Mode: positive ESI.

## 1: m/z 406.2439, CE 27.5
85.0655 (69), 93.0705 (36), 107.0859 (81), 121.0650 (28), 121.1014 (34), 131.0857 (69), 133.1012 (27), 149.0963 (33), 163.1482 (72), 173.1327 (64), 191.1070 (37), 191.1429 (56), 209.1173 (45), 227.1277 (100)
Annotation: C19H36NO8+; most likely C19H32O8 as [M+NH4]+. No structure assigned.
Peak formulas, by exact mass: 85.0655 C5H9O+ | 93.0705 C7H9+ | 107.0859 C8H11+ | 121.0650 C8H9O+ | 121.1014 C9H13+ | 131.0857 C10H11+ | 133.1012 C10H13+ | 149.0963 C10H13O+ | 163.1482 C12H19+ | 173.1327 C13H17+ | 191.1070 C12H15O2+ | 191.1429 C13H19O+ | 209.1173 C12H17O3+ | 227.1277 C12H19O4+

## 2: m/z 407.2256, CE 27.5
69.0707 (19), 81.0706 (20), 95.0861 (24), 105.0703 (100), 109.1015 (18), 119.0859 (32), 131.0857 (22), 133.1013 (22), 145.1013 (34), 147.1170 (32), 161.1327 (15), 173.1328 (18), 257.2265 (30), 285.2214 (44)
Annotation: Best ion formula, uncertain: C23H35O4S+.
Peak formulas, by exact mass: 69.0707 C5H9+ | 81.0706 C6H9+ | 95.0861 C7H11+ | 105.0703 C8H9+ | 109.1015 C8H13+ | 119.0859 C9H11+ | 131.0857 C10H11+ | 133.1013 C10H13+ | 145.1013 C11H13+ | 147.1170 C11H15+ | 161.1327 C12H17+ | 173.1328 C13H17+ | 257.2265 C19H29+ | 285.2214 C20H29O+

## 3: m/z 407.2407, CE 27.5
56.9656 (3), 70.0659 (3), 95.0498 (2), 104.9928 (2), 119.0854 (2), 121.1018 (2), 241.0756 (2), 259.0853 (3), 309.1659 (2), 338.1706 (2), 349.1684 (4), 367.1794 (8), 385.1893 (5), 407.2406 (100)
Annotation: Small ions: 121.1018 C9H13+, 119.0854 C9H11+, 95.0498 C6H7O+.

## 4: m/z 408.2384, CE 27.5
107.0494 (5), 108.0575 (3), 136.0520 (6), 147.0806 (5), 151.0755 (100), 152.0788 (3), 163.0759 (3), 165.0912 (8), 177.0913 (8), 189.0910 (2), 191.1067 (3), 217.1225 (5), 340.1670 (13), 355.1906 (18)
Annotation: [M+NH4]+ of C22H30O6; best candidate, uncertain: 2,3-bis[(3,4-dimethoxyphenyl)methyl]butane-1,4-diol, COc1ccc(CC(CO)C(CO)Cc2ccc(OC)c(OC)c2)cc1OC. Likely class: Dibenzylbutane lignans.
Candidates for C22H30O6 [M+NH4]+, with the chance of each: 2,3-bis[(3,4-dimethoxyphenyl)methyl]butane-1,4-diol, COc1ccc(CC(CO)C(CO)Cc2ccc(OC)c(OC)c2)cc1OC: 0.51 | not listed: 0.49
Peak formulas, by exact mass: 107.0494 C7H7O+ | 147.0806 C10H11O+ | 151.0755 C9H11O2+ | 165.0912 C10H13O2+ | 177.0913 C11H13O2+ | 217.1225 C14H17O2+ | 340.1670 C21H24O4+• | 355.1906 C22H27O4+

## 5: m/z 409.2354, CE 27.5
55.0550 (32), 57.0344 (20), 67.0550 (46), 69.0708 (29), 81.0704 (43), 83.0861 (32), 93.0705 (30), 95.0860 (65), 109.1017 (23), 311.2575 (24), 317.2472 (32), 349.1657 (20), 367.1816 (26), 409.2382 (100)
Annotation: Small ions: 109.1017 C8H13+, 95.0860 C7H11+, 93.0705 C7H9+, 83.0861 C6H11+, 81.0704 C6H9+.

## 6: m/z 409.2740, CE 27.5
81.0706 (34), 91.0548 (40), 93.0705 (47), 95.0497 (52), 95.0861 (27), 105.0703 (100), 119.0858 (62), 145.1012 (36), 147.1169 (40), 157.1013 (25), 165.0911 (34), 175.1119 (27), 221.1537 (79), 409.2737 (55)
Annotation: C27H37O3+; most likely C27H36O3 as [M+H]+. No structure assigned.
Candidates for C27H36O3 [M+H]+, with the chance of each: Apo-10'-violaxanthal, CC(C=CC=O)=CC=CC=C(C)C=CC=C(C)C=CC12OC1(C)CC(O)CC2(C)C: 0.23 | CC(C=CC=O)=CC=CC=C(C)C=CC=C(C)C1C=C2C(C)(C)CC(O)CC2(C)O1 (in silico): 0.05 | CC(=O)CCCC(C)(C)C(=O)C=CC(C)=CC=CC(C)=CC=CC=C(C)C=CC=O: 0.03 | not listed: 0.69
Peak formulas, by exact mass: 81.0706 C6H9+ | 91.0548 C7H7+ | 93.0705 C7H9+ | 95.0497 C6H7O+ | 95.0861 C7H11+ | 105.0703 C8H9+ | 119.0858 C9H11+ | 145.1012 C11H13+ | 147.1169 C11H15+ | 157.1013 C12H13+ | 165.0911 C10H13O2+ | 175.1119 C12H15O+ | 221.1537 C14H21O2+ | 409.2737 precursor

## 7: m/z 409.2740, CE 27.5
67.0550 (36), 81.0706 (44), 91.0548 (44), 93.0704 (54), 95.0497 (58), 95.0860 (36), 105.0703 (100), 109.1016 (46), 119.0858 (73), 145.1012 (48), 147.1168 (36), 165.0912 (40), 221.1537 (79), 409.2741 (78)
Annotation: C27H37O3+; most likely C27H36O3 as [M+H]+. No structure assigned.
Candidates for C27H36O3 [M+H]+, with the chance of each: Apo-10'-violaxanthal, CC(C=CC=O)=CC=CC=C(C)C=CC=C(C)C=CC12OC1(C)CC(O)CC2(C)C: 0.23 | CC(C=CC=O)=CC=CC=C(C)C=CC=C(C)C1C=C2C(C)(C)CC(O)CC2(C)O1 (in silico): 0.05 | CC(=O)CCCC(C)(C)C(=O)C=CC(C)=CC=CC(C)=CC=CC=C(C)C=CC=O: 0.03 | not listed: 0.69
Peak formulas, by exact mass: 67.0550 C5H7+ | 81.0706 C6H9+ | 91.0548 C7H7+ | 93.0704 C7H9+ | 95.0497 C6H7O+ | 95.0860 C7H11+ | 105.0703 C8H9+ | 109.1016 C8H13+ | 119.0858 C9H11+ | 145.1012 C11H13+ | 147.1168 C11H15+ | 165.0912 C10H13O2+ | 221.1537 C14H21O2+ | 409.2741 precursor

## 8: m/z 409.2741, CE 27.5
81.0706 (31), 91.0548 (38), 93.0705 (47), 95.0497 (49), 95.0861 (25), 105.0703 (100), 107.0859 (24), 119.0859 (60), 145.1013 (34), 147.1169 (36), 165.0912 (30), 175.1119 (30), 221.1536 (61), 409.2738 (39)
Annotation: C27H37O3+; most likely C27H36O3 as [M+H]+. No structure assigned.
Candidates for C27H36O3 [M+H]+, with the chance of each: Apo-10'-violaxanthal, CC(C=CC=O)=CC=CC=C(C)C=CC=C(C)C=CC12OC1(C)CC(O)CC2(C)C: 0.23 | CC(C=CC=O)=CC=CC=C(C)C=CC=C(C)C1C=C2C(C)(C)CC(O)CC2(C)O1 (in silico): 0.05 | CC(=O)CCCC(C)(C)C(=O)C=CC(C)=CC=CC(C)=CC=CC=C(C)C=CC=O: 0.03 | not listed: 0.69
Peak formulas, by exact mass: 81.0706 C6H9+ | 91.0548 C7H7+ | 93.0705 C7H9+ | 95.0497 C6H7O+ | 95.0861 C7H11+ | 105.0703 C8H9+ | 107.0859 C8H11+ | 119.0859 C9H11+ | 145.1013 C11H13+ | 147.1169 C11H15+ | 165.0912 C10H13O2+ | 175.1119 C12H15O+ | 221.1536 C14H21O2+ | 409.2738 precursor

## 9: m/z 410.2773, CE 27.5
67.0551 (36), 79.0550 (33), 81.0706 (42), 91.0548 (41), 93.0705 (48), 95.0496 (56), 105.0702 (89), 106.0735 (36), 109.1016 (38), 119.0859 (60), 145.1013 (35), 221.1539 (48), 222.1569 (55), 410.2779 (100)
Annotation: Small ions: 145.1013 C11H13+, 119.0859 C9H11+, 109.1016 C8H13+, 105.0702 C8H9+, 95.0496 C6H7O+, 93.0705 C7H9+, 91.0548 C7H7+.

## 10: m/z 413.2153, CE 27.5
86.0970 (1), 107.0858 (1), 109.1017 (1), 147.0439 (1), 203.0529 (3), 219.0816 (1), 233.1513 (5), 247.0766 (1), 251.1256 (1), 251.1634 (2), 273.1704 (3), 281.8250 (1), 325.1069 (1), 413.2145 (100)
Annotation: Mass differences fit C6H10O5 to 251.1634, C6H12O6 to 233.1513. Small ions: 109.1017 C8H13+, 107.0858 C8H11+, 86.0970 C5H12N+.

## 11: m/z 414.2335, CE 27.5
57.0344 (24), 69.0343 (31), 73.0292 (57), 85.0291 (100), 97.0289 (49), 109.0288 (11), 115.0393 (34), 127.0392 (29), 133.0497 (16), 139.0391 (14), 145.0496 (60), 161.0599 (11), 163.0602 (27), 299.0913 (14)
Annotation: [M+NH4]+ of C17H32O10; a weak lead is hexyl 6-O-pentopyranosylhexopyranoside, CCCCCCOC1OC(COC2OCC(O)C(O)C2O)C(O)C(O)C1O or something close to it.
Candidates for C17H32O10 [M+NH4]+, with the chance of each: hexyl 6-O-pentopyranosylhexopyranoside, CCCCCCOC1OC(COC2OCC(O)C(O)C2O)C(O)C(O)C1O: 0.61 | 1-Hexanol arabinosylglucoside, CCCCCCOC1OC(COC2OC(CO)C(O)C2O)C(O)C(O)C1O: 0.03 | not listed: 0.36
Peak formulas, by exact mass: 57.0344 C3H5O+ | 69.0343 C4H5O+ | 73.0292 C3H5O2+ | 85.0291 C4H5O2+ | 97.0289 C5H5O2+ | 109.0288 C6H5O2+ | 115.0393 C5H7O3+ | 127.0392 C6H7O3+ | 133.0497 C5H9O4+ | 139.0391 C7H7O3+ | 145.0496 C6H9O4+ | 161.0599 C10H9O2+ | 163.0602 C6H11O5+

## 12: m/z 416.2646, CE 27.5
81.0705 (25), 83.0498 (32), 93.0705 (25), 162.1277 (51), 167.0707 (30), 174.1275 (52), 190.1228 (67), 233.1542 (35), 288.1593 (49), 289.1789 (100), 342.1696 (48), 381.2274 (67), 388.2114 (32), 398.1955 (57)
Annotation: Best ion formula, uncertain: C21H38NO7+.
Peak formulas, by exact mass: 81.0705 C6H9+ | 83.0498 C5H7O+ | 93.0705 C7H9+ | 162.1277 C11H16N+ | 167.0707 C9H11O3+ | 174.1275 C12H16N+ | 190.1228 C12H16NO+ | 381.2274 C21H33O6+

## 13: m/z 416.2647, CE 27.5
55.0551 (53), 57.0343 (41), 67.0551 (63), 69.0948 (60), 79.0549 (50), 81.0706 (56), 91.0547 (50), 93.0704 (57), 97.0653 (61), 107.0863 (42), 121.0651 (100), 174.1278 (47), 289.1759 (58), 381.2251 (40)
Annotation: Best ion formula, uncertain: C21H38NO7+.
Peak formulas, by exact mass: 55.0551 C4H7+ | 57.0343 C3H5O+ | 67.0551 C5H7+ | 79.0549 C6H7+ | 81.0706 C6H9+ | 91.0547 C7H7+ | 93.0704 C7H9+ | 97.0653 C6H9O+ | 107.0863 C8H11+ | 121.0651 C8H9O+ | 174.1278 C12H16N+

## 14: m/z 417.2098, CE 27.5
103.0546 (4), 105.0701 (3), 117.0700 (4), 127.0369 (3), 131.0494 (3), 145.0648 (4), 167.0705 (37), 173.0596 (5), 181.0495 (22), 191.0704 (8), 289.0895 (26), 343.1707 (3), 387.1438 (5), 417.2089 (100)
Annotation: Ranked ion formulas (unconfirmed): C24H33O4S+ 0.51. If C24H33O4S+: assigned ions: 289.0895 C16H17O3S+, 191.0704 C11H11O3+, 181.0495 C9H9O4+, 173.0596 C11H9O2+, 167.0705 C9H11O3+, 145.0648 C10H9O+, 131.0494 C9H7O+, 117.0700 C9H9+, 105.0701 C8H9+, 103.0546 C8H7+.

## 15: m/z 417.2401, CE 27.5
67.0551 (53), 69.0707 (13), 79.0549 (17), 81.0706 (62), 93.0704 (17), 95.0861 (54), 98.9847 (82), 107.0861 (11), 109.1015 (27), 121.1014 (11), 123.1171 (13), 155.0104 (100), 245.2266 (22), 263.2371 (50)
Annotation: Best ion formula, uncertain: C21H38O6P+.
Candidates for C21H37O6P [M+H]+, with the chance of each: CPA(18:2(9Z,12Z)/0:0), CCCCCC=CCC=CCCCCCCCC(=O)OCC1COP(=O)(O)O1: 0.43 | not listed: 0.57
Peak formulas, by exact mass: 67.0551 C5H7+ | 69.0707 C5H9+ | 79.0549 C6H7+ | 81.0706 C6H9+ | 93.0704 C7H9+ | 95.0861 C7H11+ | 98.9847 H4O4P+ | 107.0861 C8H11+ | 109.1015 C8H13+ | 121.1014 C9H13+ | 123.1171 C9H15+ | 155.0104 C3H8O5P+ | 245.2266 C18H29+ | 263.2371 C18H31O+

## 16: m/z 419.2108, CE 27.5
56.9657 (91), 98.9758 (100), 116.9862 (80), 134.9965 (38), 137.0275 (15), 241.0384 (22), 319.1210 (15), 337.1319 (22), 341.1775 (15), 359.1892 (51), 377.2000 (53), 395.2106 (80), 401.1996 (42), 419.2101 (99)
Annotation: Mass differences fit H2O to 401.1996, C2H2O to 377.2000, C2H4O2 to 359.1892.

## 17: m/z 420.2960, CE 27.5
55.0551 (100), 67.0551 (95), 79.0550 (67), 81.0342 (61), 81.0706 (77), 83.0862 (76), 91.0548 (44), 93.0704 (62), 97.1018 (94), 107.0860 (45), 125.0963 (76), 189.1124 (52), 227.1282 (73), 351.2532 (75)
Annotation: Best ion formula, uncertain: C21H42NO7+.
Peak formulas, by exact mass: 55.0551 C4H7+ | 67.0551 C5H7+ | 79.0550 C6H7+ | 81.0342 C5H5O+ | 81.0706 C6H9+ | 83.0862 C6H11+ | 91.0548 C7H7+ | 93.0704 C7H9+ | 97.1018 C7H13+ | 107.0860 C8H11+ | 125.0963 C8H13O+ | 189.1124 C9H17O4+ | 227.1282 C12H19O4+

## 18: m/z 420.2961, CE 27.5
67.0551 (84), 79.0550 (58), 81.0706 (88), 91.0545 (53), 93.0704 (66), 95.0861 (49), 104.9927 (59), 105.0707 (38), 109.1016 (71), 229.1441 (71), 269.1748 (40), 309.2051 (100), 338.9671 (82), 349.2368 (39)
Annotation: C21H42NO7+; most likely C21H38O7 as [M+NH4]+. No structure assigned.
Peak formulas, by exact mass: 67.0551 C5H7+ | 79.0550 C6H7+ | 81.0706 C6H9+ | 91.0545 C7H7+ | 93.0704 C7H9+ | 95.0861 C7H11+ | 105.0707 C8H9+ | 109.1016 C8H13+ | 229.1441 C12H21O4+ | 349.2368 C21H33O4+

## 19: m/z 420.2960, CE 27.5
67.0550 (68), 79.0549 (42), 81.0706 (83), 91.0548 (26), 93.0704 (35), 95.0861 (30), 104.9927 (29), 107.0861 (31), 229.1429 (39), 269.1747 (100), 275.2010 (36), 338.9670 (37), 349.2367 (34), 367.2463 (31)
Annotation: C21H42NO7+; most likely C21H38O7 as [M+NH4]+. No structure assigned.
Peak formulas, by exact mass: 67.0550 C5H7+ | 79.0549 C6H7+ | 81.0706 C6H9+ | 91.0548 C7H7+ | 93.0704 C7H9+ | 95.0861 C7H11+ | 107.0861 C8H11+ | 229.1429 C12H21O4+ | 275.2010 C18H27O2+

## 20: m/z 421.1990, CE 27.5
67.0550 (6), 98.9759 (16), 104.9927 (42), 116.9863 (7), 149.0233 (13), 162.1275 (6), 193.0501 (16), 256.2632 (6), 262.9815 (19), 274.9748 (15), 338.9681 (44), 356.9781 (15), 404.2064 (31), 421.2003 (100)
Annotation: Small ions: 162.1275 C11H16N+.

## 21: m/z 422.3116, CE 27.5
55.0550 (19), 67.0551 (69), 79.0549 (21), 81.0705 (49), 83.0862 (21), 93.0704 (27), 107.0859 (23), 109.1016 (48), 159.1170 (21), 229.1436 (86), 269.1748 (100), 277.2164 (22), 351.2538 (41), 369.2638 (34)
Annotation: Composition C21H44NO7+; not identified further.
Peak formulas, by exact mass: 55.0550 C4H7+ | 67.0551 C5H7+ | 79.0549 C6H7+ | 81.0705 C6H9+ | 83.0862 C6H11+ | 93.0704 C7H9+ | 107.0859 C8H11+ | 109.1016 C8H13+ | 159.1170 C12H15+ | 229.1436 C12H21O4+ | 277.2164 C18H29O2+ | 351.2538 C21H35O4+ | 369.2638 C21H37O5+

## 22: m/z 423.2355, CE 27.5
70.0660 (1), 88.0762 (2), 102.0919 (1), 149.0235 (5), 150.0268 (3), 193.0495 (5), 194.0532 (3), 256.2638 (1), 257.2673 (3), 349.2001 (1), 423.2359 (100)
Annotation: Small ions: 102.0919 C5H12NO+, 88.0762 C4H10NO+.

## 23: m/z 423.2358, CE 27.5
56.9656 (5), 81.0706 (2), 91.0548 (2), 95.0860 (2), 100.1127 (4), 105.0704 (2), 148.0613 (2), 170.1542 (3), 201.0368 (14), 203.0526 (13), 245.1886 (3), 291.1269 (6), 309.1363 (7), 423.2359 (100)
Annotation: Best ion formula, uncertain: C21H36NaO7+.
Peak formulas, by exact mass: 81.0706 C6H9+ | 91.0548 C7H7+ | 95.0860 C7H11+ | 105.0704 C8H9+ | 201.0368 C6H10NaO6+ | 203.0526 C6H12NaO6+ | 245.1886 C15H26NaO+ | 423.2359 precursor

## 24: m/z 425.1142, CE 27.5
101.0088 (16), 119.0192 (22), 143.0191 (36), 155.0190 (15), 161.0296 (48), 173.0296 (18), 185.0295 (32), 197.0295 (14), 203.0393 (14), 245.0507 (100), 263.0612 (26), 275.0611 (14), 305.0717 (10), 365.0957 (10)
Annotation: Mass differences fit C6H10O5 to 263.0612, C6H12O6 to 245.0507, C12H20O10 to 101.0088.

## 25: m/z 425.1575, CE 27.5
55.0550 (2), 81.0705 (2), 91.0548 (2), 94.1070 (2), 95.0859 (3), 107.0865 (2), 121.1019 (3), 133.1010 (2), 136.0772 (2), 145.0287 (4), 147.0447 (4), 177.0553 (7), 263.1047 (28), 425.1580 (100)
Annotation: Best ion formula, uncertain: C22H26NaO7+.
Peak formulas, by exact mass: 55.0550 C4H7+ | 81.0705 C6H9+ | 91.0548 C7H7+ | 95.0859 C7H11+ | 107.0865 C8H11+ | 121.1019 C9H13+ | 133.1010 C10H13+ | 145.0287 C9H5O2+ | 147.0447 C9H7O2+ | 177.0553 C10H9O3+ | 263.1047 C16H16NaO2+ | 425.1580 precursor

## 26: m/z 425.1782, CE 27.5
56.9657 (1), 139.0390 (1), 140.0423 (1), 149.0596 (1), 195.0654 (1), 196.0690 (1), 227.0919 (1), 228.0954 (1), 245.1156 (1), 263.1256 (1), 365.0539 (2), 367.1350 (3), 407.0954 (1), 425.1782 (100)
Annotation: Best ion formula, uncertain: C19H30NaO9+.

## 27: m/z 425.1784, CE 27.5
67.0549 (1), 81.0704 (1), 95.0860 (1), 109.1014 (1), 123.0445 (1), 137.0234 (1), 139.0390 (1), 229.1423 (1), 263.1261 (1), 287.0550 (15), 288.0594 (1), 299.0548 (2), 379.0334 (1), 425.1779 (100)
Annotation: Small ions: 139.0390 C7H7O3+, 109.1014 C8H13+, 81.0704 C6H9+.

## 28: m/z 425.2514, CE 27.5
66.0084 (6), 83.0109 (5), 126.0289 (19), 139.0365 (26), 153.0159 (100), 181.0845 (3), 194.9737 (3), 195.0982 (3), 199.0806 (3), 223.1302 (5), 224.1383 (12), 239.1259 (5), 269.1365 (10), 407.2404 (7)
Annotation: Ranked ion formulas (unconfirmed): C21H38NaO7+ 0.66. If right, neutral C21H38O7, [M+Na]+. If C21H38NaO7+: main product ions: 407.2404 C21H36NaO6+, 269.1365 C12H22NaO5+, 239.1259 C11H20NaO4+, 223.1302 C11H20NaO3+, 153.0159 C5H6NaO4+, 139.0365 C5H8NaO3+, 83.0109 C2H4NaO2+.

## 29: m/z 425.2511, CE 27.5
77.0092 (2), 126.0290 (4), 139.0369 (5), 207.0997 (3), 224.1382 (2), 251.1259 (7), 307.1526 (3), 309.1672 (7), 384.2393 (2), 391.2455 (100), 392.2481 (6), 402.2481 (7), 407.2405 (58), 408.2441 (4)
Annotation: Mass differences fit H2O to 407.2405. Ranked ion formulas (unconfirmed): C21H38NaO7+ 0.71. If right, neutral C21H38O7, [M+Na]+. If C21H38NaO7+: assigned ions: 407.2405 C21H36NaO6+, 309.1672 C15H26NaO5+, 251.1259 C12H20NaO4+, 139.0369 C5H8NaO3+.

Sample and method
Source given for the study: Sagittaria trifolia
Mass spectrometer: Q Exactive
Study: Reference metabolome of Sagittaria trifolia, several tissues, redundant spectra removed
